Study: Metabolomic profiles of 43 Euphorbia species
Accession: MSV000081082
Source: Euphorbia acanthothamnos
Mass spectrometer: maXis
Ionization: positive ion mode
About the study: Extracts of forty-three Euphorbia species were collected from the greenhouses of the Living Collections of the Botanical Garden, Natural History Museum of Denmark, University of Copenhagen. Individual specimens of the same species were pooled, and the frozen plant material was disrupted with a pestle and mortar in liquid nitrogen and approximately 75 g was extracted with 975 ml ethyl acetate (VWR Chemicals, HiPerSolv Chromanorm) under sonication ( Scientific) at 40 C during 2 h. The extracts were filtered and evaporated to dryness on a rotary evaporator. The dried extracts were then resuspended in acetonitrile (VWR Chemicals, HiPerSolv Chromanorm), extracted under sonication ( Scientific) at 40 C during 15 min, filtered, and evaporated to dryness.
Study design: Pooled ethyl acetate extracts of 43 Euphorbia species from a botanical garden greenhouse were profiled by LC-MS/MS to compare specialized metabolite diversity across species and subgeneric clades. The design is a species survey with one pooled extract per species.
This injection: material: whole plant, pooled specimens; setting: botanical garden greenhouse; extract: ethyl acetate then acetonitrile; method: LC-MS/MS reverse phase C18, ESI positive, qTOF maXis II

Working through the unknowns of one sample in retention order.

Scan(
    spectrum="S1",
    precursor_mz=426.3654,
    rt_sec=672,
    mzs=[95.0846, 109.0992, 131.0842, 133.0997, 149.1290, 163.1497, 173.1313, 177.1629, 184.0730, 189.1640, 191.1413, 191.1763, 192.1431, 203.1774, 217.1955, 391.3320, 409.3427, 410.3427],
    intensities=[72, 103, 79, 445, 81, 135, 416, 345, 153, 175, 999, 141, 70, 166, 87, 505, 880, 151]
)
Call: By mass alone: 173.1313 C13H17+, 133.0997 C10H13+, 131.0842 C10H11+, 95.0846 C7H11+.

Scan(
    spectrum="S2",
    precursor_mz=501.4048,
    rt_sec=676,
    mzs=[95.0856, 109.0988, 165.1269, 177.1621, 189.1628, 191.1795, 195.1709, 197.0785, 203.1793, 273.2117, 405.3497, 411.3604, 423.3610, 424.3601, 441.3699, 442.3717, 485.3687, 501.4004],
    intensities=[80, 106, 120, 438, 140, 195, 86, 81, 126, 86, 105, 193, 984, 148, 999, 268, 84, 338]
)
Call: Formula candidates: C31H53N2O3+ (56% of fragment height). The first would be C31H52N2O3 as [M+H]+. If C31H53N2O3+: main product ions: 485.3687 C30H49N2O3+, 441.3699 C30H49O2+, 423.3610 C30H47O+, 411.3604 C29H47O+, 405.3497 C30H45+, 189.1628 C14H21+, 177.1621 C13H21+, 165.1269 C11H17O+, 95.0856 C7H11+.

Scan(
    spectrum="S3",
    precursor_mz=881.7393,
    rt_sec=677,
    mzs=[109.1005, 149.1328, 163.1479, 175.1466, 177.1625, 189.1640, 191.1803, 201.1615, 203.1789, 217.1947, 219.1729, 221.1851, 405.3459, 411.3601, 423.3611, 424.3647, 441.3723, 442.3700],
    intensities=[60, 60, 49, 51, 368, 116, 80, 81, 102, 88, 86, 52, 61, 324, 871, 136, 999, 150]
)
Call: Tentative composition C60H97O4+. Estimated probability 0.56.
Fragment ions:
  109.1005 = C8H13+
  163.1479 = C12H19+
  175.1466 = C13H19+
  177.1625 = C13H21+
  201.1615 = C15H21+
  203.1789 = C15H23+
  217.1947 = C16H25+
  219.1729 = C15H23O+
  411.3601 = C29H47O+
  423.3611 = C30H47O+

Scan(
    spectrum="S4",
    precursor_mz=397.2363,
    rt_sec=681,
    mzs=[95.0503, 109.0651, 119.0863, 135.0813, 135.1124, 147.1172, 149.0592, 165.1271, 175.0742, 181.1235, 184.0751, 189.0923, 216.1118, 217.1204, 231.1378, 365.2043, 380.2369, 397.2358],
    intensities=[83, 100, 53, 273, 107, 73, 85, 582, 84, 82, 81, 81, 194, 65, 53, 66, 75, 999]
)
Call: Tentative composition C25H33O4+.

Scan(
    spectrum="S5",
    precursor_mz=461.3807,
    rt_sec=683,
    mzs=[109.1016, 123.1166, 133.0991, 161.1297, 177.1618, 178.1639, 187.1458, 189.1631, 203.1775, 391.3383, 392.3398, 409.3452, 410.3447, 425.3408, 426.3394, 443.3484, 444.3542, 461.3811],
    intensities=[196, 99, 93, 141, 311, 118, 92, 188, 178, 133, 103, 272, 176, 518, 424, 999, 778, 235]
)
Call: By mass alone: 123.1166 C9H15+.

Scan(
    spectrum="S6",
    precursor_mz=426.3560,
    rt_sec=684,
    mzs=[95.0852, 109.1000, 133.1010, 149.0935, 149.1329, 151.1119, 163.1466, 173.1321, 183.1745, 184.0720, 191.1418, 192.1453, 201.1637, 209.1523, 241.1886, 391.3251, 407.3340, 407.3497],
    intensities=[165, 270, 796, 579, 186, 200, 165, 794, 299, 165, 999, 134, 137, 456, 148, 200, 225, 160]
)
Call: Tentative composition C25H48NO4+. Estimated probability 0.55.
Fragment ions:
  95.0852 = C7H11+
  109.1000 = C8H13+
  133.1010 = C10H13+
  163.1466 = C12H19+
  173.1321 = C13H17+
  184.0720 = C9H12O4+•
  191.1418 = C13H19O+
  209.1523 = C13H21O2+

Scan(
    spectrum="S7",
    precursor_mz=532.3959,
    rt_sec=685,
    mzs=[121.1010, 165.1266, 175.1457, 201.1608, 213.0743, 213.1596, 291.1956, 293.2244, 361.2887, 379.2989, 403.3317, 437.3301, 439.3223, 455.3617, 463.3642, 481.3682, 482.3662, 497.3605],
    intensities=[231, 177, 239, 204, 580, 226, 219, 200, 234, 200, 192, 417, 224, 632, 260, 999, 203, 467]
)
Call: Tentative composition C32H54NO5+. A better scan would help confirm this.

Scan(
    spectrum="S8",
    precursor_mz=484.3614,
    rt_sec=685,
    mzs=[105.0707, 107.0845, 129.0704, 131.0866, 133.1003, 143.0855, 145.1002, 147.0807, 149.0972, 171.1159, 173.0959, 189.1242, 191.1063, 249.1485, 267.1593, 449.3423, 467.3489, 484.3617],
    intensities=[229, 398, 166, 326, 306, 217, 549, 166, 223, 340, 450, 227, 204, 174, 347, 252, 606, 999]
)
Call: By mass alone: 171.1159 C13H15+, 145.1002 C11H13+, 133.1003 C10H13+, 107.0845 C8H11+.

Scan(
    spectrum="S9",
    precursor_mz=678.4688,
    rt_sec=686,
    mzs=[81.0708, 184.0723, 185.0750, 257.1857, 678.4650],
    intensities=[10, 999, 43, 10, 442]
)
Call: Tentative composition C35H69NO9P+. Estimated probability 0.59.
Fragment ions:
  184.0723 = C5H15NO4P+
  678.4650 = C35H69NO9P+ precursor

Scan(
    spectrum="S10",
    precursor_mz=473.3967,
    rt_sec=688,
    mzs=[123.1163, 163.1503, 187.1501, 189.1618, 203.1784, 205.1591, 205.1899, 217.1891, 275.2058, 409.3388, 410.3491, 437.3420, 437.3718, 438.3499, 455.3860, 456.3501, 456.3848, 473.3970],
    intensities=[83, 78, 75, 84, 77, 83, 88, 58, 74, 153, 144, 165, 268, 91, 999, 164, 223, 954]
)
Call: Ion formula C31H53O3+; adduct and structure open. A better scan would help confirm this.

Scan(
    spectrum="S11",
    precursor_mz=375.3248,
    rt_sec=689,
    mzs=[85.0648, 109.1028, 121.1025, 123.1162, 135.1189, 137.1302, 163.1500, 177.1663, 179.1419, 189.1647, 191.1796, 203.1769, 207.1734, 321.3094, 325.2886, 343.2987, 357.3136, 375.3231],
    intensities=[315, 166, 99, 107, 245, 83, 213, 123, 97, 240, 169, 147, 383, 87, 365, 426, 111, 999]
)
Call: Probably FA 24:4 methyl ester, C25H42O2, as [M+H]+.

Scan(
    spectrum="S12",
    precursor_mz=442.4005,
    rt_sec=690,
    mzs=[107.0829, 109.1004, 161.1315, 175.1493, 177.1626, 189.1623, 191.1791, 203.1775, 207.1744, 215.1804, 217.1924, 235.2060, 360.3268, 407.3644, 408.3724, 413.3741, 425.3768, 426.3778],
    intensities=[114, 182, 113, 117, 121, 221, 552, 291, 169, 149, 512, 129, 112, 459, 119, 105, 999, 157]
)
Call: By mass alone: 109.1004 C8H13+.

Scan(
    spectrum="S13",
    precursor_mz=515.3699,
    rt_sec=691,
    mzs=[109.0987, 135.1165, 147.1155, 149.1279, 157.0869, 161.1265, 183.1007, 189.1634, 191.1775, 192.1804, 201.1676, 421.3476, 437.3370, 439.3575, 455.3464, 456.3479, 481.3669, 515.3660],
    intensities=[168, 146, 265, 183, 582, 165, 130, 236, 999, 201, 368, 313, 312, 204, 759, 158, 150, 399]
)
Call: Losses from the precursor: C2H4O2 to 455.3464. By mass alone: 149.1279 C6H17N2O2+, 147.1155 C11H15+, 135.1165 C10H15+.

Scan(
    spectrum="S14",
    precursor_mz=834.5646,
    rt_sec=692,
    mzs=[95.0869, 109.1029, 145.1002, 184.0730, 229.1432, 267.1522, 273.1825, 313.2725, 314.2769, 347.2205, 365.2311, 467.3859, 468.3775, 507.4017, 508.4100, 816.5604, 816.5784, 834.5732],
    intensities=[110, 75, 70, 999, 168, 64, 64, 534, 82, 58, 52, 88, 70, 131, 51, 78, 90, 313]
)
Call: Tentatively the lipid PS O-41:7 (C47H80NO9P, [M+H]+). Estimated probability 0.57.
Fragment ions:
  145.1002 = C11H13+
  184.0730 = C5H15NO4P+
  273.1825 = C18H25O2+
  313.2725 = C19H37O3+
  347.2205 = C21H31O4+
  365.2311 = C21H33O5+
  467.3859 = C32H51O2+
  468.3775 = C24H55NO5P+
  507.4017 = C31H55O5+

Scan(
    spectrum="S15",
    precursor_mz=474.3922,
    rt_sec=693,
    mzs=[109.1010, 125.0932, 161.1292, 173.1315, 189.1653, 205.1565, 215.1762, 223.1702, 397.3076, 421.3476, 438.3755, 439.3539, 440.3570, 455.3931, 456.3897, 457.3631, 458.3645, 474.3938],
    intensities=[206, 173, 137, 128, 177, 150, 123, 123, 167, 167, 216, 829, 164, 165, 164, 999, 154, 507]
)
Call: Tentative composition C30H52NO3+. Estimated probability 0.85.
Fragment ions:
  109.1010 = C8H13+
  173.1315 = C13H17+
  205.1565 = C14H21O+
  397.3076 = C27H41O2+
  439.3539 = C30H47O2+
  457.3631 = C30H49O3+
  474.3938 = C30H52NO3+ precursor

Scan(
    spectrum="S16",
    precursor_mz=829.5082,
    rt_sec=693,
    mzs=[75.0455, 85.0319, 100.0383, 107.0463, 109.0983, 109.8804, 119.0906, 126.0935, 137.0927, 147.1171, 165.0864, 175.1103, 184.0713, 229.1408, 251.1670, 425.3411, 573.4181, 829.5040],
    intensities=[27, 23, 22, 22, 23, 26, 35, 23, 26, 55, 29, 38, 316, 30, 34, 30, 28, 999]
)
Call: By mass alone: 100.0383 C4H6NO2+.

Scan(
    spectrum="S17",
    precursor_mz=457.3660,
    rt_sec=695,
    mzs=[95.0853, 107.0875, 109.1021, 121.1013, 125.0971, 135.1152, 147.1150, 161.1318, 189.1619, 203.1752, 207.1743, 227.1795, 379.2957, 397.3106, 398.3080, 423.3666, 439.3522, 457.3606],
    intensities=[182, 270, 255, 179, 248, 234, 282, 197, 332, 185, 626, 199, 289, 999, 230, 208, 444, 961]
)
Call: Losses from the precursor: H2O to 439.3522. By mass alone: 95.0853 C7H11+.

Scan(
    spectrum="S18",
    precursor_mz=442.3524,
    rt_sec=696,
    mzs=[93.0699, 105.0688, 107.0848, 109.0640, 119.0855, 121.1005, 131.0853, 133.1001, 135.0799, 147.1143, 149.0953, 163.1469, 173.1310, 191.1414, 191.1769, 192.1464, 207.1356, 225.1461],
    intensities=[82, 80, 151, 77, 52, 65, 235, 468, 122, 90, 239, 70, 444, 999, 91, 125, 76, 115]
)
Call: Formula candidates: C25H48NO5+ (75% of fragment height). If C25H48NO5+: peaks explained: 225.1461 C13H21O3+, 191.1414 C13H19O+, 173.1310 C13H17+, 163.1469 C12H19+, 149.0953 C10H13O+, 135.0799 C9H11O+, 133.1001 C10H13+, 131.0853 C10H11+, 119.0855 C9H11+, 109.0640 C7H9O+, 107.0848 C8H11+, 105.0688 C8H9+, 93.0699 C7H9+.

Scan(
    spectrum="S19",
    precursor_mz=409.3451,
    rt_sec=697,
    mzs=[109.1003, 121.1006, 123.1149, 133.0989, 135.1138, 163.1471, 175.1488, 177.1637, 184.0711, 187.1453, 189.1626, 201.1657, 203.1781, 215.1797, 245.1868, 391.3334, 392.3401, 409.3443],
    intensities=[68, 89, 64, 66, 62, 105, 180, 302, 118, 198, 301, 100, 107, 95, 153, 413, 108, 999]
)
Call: Ion formula C29H45O+; adduct and structure open.

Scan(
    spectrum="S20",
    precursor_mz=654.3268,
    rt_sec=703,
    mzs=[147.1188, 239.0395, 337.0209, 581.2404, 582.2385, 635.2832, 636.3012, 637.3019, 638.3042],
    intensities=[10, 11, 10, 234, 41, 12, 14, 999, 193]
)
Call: Formula candidates: C27H53NNaO15+ (63% of fragment height).

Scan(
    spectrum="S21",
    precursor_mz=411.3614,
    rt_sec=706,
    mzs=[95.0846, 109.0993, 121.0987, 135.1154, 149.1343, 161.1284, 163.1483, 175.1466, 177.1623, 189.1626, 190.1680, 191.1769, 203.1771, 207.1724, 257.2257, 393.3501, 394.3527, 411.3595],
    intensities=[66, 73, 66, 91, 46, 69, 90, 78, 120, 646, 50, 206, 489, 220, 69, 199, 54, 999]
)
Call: Likely formula C29H46O ([M+H]+, ion C29H47O+). Estimated probability 0.82.
Candidates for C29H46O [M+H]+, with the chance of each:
  CC1(C)CCC2CCC3(C)C(=CCC4C5(C)CCC(=O)C(C)(C)C5CCC43C)C2C1, p=15%
  CC1CCC2(C)CCC3(C)C(=CCC4C5(C)CCC(=O)C(C)C5CCC43C)C2C1C, p=3%
  none of these, p=82%
Fragment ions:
  95.0846 = C7H11+
  135.1154 = C10H15+
  175.1466 = C13H19+
  177.1623 = C13H21+
  189.1626 = C14H21+
  203.1771 = C15H23+
  207.1724 = C14H23O+
  257.2257 = C19H29+
  393.3501 = C29H45+
  411.3595 = C29H47O+ precursor

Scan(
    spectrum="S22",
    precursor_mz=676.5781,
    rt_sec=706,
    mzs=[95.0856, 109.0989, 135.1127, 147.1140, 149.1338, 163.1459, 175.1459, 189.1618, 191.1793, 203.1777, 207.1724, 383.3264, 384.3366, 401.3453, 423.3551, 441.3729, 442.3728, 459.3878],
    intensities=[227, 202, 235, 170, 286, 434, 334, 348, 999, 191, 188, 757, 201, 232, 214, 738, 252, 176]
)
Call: By mass alone: 95.0856 C7H11+.

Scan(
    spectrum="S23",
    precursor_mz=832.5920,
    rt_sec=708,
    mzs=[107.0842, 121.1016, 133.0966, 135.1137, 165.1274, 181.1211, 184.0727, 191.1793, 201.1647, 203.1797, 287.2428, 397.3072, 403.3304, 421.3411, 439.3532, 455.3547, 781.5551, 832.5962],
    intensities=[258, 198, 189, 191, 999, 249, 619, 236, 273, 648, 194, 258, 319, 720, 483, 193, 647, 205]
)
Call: By mass alone: 133.0966 C5H13N2O2+, 107.0842 C8H11+.

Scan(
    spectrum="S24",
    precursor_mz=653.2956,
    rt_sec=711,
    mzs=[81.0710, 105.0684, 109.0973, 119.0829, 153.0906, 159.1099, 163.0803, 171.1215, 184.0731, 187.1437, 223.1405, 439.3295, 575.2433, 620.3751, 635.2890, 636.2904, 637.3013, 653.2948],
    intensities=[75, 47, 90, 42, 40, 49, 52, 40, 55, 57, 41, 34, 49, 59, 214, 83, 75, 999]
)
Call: Tentative composition C37H41N4O7+.

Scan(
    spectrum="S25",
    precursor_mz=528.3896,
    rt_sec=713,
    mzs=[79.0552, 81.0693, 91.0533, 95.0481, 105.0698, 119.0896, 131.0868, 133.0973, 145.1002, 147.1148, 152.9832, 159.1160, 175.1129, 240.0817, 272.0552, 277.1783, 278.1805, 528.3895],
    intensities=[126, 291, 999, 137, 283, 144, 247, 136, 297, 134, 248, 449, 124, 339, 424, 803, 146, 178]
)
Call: By mass alone: 159.1160 C12H15+, 145.1002 C11H13+, 105.0698 C8H9+, 91.0533 C7H7+, 81.0693 C6H9+. Often a marker: 91.0533 (benzyl or tropylium); isomers are possible.
